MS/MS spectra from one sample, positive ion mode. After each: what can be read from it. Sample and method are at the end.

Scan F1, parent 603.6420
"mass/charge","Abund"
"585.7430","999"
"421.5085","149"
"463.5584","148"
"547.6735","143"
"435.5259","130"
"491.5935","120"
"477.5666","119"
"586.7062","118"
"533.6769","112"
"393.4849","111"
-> Best ion formula, uncertain: C42H83O+. This scan alone may not settle the call. tR 4133 s.

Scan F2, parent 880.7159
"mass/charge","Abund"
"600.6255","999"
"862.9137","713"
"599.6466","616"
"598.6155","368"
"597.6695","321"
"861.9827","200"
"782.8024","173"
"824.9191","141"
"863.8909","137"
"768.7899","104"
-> Ion formula C52H99NO7P+; adduct and structure open. This scan alone may not settle the call. tR 4134 s.

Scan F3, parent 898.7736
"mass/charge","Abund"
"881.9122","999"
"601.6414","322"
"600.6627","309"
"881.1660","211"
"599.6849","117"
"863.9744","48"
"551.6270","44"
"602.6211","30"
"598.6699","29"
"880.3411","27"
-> Ion formula C57H102NO6+; adduct and structure open. The selected precursor is its M+2 isotope peak. tR 4135 s.

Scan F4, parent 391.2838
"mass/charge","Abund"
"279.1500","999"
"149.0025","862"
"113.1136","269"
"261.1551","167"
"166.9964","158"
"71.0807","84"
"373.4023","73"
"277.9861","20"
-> Reads as siloxane background ion. This scan alone may not settle the call. tR 4136 s.

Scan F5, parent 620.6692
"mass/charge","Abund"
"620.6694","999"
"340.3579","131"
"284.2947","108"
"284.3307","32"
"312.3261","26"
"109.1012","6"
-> Best ion formula, uncertain: C42H86NO+. tR 4139 s.
Ranked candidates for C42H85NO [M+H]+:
- 30% N-icosyldocosanamide, CCCCCCCCCCCCCCCCCCCCCC(=O)NCCCCCCCCCCCCCCCCCCCC
- 12% N-docosylicosanamide, CCCCCCCCCCCCCCCCCCCCCCNC(=O)CCCCCCCCCCCCCCCCCCC
- 6% N-tetracosyloctadecanamide, CCCCCCCCCCCCCCCCCCCCCCCCNC(=O)CCCCCCCCCCCCCCCCC
- 52% not listed
Peaks:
- 620.6694 C42H86NO+ precursor
- 340.3579 C22H46NO+
- 312.3261 C20H42NO+
- 284.3307 C19H42N+
- 284.2947 C18H38NO+
- 109.1012 C8H13+

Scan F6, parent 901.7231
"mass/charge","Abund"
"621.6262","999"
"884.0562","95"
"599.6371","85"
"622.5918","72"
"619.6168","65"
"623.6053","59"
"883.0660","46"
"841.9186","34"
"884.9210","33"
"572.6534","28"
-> Ion formula C57H98NaO6+; adduct and structure open. This scan alone may not settle the call. tR 4144 s.

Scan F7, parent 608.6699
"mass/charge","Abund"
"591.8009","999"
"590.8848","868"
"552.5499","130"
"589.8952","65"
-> Best ion formula, uncertain: C41H86NO+. tR 4145 s.

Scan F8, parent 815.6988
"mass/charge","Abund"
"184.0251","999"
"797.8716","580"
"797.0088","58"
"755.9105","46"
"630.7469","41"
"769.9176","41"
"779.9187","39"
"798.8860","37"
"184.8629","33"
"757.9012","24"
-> Tentatively the lipid SM 42:1;O2 (C47H95N2O6P, [M+H]+). tR 4146 s.

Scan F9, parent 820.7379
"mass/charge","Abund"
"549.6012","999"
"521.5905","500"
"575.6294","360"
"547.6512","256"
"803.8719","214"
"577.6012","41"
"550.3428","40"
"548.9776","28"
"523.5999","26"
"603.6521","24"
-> Ion formula C51H98NO6+; adduct and structure open. This scan alone may not settle the call. tR 4152 s.

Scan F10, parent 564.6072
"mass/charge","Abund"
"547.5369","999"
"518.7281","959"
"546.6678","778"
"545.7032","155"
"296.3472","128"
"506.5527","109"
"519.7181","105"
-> Best ion formula, uncertain: C38H78NO+. This scan alone may not settle the call. tR 4156 s.

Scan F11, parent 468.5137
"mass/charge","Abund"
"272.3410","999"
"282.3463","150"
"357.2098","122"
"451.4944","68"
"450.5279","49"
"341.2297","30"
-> Ion formula C31H66NO+; adduct and structure open. This scan alone may not settle the call. Some main peaks are unassigned, so the spectrum may be mixed. tR 4172 s.

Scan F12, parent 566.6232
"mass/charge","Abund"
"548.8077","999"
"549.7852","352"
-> Ion formula C38H80NO+; adduct and structure open. This scan alone may not settle the call. tR 4175 s.

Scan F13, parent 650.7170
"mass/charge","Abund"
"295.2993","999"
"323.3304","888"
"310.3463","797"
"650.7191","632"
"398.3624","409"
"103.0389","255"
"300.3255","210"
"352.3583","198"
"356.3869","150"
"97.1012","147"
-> Small ions: 103.0389 C4H7O3+, 97.1012 C7H13+. Tentative formulas, best first: C44H92NO+ (74% of fragment height). tR 4180 s.

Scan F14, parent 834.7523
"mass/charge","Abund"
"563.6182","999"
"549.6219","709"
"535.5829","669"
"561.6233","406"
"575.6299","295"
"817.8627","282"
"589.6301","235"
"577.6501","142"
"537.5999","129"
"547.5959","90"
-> Ion formula C52H100NO6+; adduct and structure open. Class: Glycerolipids. This scan alone may not settle the call. tR 4183 s.
Peaks:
- 589.6301 C41H81O+
- 537.5999 C37H77O+
- 535.5829 C37H75O+

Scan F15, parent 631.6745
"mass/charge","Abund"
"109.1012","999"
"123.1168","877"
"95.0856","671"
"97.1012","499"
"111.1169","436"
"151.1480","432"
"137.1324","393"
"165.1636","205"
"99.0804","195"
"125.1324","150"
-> Best ion formula, uncertain: C44H87O+. tR 4191 s.
Peaks:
- 165.1636 C12H21+
- 151.1480 C11H19+
- 137.1324 C10H17+
- 125.1324 C9H17+
- 123.1168 C9H15+
- 111.1169 C8H15+
- 109.1012 C8H13+
- 99.0804 C6H11O+
- 97.1012 C7H13+
- 95.0856 C7H11+

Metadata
Species: Homo sapiens
Instrument: LTQ Orbitrap Velos
Preparation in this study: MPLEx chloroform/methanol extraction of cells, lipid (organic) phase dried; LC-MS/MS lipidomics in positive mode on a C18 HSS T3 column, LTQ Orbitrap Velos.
This injection: treatment: mock infection (control); material: primary lung fibroblasts; time: 36 h; method: lipidomics LC-MS/MS, HSST3 column, positive mode
Project: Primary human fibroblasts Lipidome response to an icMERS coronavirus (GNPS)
